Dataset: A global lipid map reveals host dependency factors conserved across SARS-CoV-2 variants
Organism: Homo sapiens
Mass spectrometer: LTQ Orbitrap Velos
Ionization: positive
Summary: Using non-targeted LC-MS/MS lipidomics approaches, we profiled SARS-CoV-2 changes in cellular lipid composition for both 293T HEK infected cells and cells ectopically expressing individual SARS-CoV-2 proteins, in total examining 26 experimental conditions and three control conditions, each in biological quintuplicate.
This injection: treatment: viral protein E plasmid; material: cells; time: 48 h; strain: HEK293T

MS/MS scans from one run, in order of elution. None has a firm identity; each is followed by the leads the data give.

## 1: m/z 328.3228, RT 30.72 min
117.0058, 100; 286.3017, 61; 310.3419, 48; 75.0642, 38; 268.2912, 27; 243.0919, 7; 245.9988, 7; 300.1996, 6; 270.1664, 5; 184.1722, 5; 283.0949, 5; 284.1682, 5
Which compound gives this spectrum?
Tentative composition C20H42NO2+. Some main peaks are unassigned, so the spectrum may be mixed.

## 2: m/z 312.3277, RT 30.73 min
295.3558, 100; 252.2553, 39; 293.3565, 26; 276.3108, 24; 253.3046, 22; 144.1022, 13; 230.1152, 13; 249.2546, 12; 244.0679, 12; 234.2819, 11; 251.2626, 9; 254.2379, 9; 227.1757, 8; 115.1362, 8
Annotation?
Tentative composition C20H42NO+. A better scan would help confirm this. Some main peaks are unassigned, so the spectrum may be mixed.

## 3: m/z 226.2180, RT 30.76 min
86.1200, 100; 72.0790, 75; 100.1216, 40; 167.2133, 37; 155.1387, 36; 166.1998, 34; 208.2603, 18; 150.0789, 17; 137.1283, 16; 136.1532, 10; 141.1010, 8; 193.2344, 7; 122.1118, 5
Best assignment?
Tentative composition C14H28NO+. A better scan would help confirm this. Some main peaks are unassigned, so the spectrum may be mixed.

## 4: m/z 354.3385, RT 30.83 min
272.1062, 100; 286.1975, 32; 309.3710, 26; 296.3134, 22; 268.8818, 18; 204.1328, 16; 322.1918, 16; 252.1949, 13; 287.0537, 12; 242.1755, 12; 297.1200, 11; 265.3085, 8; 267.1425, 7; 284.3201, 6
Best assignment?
Tentative composition C22H44NO2+. A better scan would help confirm this. Some main peaks are unassigned, so the spectrum may be mixed.

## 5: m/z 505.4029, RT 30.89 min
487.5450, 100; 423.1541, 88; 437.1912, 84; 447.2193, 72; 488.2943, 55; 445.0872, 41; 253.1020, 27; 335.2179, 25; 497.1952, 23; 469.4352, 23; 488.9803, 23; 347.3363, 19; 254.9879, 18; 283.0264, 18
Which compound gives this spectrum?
Tentative composition C30H53N2O4+. A better scan would help confirm this. Some main peaks are unassigned, so the spectrum may be mixed.

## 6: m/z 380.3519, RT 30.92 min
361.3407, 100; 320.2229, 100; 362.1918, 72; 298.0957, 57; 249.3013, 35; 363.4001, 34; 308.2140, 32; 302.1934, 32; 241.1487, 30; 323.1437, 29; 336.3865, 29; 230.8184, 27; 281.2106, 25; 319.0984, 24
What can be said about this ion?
Tentative composition C22H47NNaO2+. Another ion of the same compound would help confirm this.

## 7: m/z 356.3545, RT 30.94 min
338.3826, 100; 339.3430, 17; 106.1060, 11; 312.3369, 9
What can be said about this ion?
Tentative composition C22H46NO2+. Some main peaks are unassigned, so the spectrum may be mixed.

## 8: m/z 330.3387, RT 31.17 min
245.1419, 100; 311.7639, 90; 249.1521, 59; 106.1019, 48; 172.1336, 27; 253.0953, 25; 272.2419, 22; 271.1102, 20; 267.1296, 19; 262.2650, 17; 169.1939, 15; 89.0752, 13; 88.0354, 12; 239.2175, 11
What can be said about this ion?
Tentative composition C20H44NO2+. Some main peaks are unassigned, so the spectrum may be mixed.

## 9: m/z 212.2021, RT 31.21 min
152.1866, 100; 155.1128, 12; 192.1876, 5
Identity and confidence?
Tentative composition C13H26NO+. Some main peaks are unassigned, so the spectrum may be mixed.

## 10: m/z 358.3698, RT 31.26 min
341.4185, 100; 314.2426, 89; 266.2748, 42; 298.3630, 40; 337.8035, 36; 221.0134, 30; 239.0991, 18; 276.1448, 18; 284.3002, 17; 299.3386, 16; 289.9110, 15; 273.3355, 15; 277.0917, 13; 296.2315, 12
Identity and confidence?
Tentative composition C22H48NO2+.

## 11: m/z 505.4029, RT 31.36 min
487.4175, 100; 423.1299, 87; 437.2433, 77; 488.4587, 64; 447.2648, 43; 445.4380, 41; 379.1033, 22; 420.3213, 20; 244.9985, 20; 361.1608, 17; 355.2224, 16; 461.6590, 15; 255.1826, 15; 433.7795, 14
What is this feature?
Tentative composition C30H53N2O4+. A better scan would help confirm this. Some main peaks are unassigned, so the spectrum may be mixed.

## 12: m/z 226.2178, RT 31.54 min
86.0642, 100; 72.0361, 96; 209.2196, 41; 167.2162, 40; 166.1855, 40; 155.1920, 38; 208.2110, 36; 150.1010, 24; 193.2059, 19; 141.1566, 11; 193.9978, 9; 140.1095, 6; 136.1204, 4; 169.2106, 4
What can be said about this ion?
Tentative composition C14H28NO+. A better scan would help confirm this. Some main peaks are unassigned, so the spectrum may be mixed.

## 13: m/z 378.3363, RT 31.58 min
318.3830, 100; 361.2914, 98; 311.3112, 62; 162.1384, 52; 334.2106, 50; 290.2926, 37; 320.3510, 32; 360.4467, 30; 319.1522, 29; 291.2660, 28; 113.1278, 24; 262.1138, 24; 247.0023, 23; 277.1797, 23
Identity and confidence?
Ion formula C22H45NNaO2+; adduct and structure open. Another ion of the same compound would help confirm this. Some main peaks are unassigned, so the spectrum may be mixed.

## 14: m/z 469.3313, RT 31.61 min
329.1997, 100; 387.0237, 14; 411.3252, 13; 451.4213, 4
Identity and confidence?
Tentative composition C28H46NaO4+. A better scan would help confirm this. Some main peaks are unassigned, so the spectrum may be mixed.

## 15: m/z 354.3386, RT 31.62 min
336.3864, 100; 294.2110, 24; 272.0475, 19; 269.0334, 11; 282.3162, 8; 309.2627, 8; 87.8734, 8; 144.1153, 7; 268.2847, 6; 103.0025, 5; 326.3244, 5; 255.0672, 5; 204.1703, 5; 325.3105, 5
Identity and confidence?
Tentative composition C22H44NO2+. Some main peaks are unassigned, so the spectrum may be mixed.

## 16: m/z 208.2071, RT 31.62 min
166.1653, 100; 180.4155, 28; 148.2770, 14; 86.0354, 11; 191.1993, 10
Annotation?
Tentative composition C14H26N+. Some main peaks are unassigned, so the spectrum may be mixed.

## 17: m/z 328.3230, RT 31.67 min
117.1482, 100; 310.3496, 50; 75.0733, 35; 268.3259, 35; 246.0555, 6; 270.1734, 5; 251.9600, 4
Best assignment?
Tentative composition C20H42NO2+. A better scan would help confirm this. Some main peaks are unassigned, so the spectrum may be mixed.

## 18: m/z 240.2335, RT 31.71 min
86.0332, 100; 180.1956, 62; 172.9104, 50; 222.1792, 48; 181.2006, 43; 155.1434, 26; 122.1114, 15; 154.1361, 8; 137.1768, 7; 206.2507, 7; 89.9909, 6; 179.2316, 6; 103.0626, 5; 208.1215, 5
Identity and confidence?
Tentative composition C15H30NO+. Some main peaks are unassigned, so the spectrum may be mixed.

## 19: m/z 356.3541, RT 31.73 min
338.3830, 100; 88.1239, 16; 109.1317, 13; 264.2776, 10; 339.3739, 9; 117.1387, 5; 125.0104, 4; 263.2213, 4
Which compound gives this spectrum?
Tentative composition C22H46NO2+. Some main peaks are unassigned, so the spectrum may be mixed.

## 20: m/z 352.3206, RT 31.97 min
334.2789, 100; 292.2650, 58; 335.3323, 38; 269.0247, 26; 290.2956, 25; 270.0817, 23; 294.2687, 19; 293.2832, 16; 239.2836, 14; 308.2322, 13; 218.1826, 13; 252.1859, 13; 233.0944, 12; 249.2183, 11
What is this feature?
Ion formula C20H43NNaO2+; adduct and structure open. Another ion of the same compound would help confirm this. Some main peaks are unassigned, so the spectrum may be mixed.

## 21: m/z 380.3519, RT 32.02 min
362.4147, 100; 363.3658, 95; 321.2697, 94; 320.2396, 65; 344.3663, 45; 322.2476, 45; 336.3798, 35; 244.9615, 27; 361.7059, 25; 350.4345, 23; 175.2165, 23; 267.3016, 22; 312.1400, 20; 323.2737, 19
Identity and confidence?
Tentative composition C22H47NNaO2+. Another ion of the same compound would help confirm this. Some main peaks are unassigned, so the spectrum may be mixed.

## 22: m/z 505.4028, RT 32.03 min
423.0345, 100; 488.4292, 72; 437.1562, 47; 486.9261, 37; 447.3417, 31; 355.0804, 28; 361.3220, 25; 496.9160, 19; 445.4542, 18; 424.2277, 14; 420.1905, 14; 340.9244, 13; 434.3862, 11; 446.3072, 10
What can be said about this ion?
Tentative composition C30H53N2O4+. A better scan would help confirm this. Some main peaks are unassigned, so the spectrum may be mixed.

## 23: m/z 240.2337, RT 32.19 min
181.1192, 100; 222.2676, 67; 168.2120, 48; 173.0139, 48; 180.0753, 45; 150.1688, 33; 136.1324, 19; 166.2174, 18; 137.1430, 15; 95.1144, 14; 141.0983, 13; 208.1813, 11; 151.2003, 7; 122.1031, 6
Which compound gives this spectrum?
Tentative composition C15H30NO+. A better scan would help confirm this. Some main peaks are unassigned, so the spectrum may be mixed.

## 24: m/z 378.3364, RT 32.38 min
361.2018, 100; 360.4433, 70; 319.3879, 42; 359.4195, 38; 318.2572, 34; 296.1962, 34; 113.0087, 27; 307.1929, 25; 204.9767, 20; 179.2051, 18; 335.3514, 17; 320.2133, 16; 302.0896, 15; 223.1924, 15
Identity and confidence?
Tentative composition C22H45NNaO2+. Another ion of the same compound would help confirm this. Some main peaks are unassigned, so the spectrum may be mixed.

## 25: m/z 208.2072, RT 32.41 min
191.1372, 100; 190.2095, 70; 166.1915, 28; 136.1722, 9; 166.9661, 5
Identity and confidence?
Tentative composition C14H26N+. Some main peaks are unassigned, so the spectrum may be mixed.

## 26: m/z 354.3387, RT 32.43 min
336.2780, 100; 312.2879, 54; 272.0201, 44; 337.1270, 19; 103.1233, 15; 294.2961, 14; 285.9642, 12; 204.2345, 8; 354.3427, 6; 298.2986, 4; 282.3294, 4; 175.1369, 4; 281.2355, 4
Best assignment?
Tentative composition C22H44NO2+. Some main peaks are unassigned, so the spectrum may be mixed.

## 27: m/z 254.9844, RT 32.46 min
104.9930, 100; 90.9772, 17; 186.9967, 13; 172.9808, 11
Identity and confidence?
Likely salt cluster ion: C5H7O6Na4+.

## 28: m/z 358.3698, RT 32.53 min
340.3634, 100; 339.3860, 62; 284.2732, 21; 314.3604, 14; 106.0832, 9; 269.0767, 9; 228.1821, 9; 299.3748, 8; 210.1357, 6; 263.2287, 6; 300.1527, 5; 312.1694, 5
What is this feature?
Tentative composition C22H48NO2+.

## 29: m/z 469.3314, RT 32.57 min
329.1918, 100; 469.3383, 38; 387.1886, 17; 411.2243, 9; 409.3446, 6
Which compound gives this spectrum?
Tentative composition C28H46NaO4+. A better scan would help confirm this. Some main peaks are unassigned, so the spectrum may be mixed.
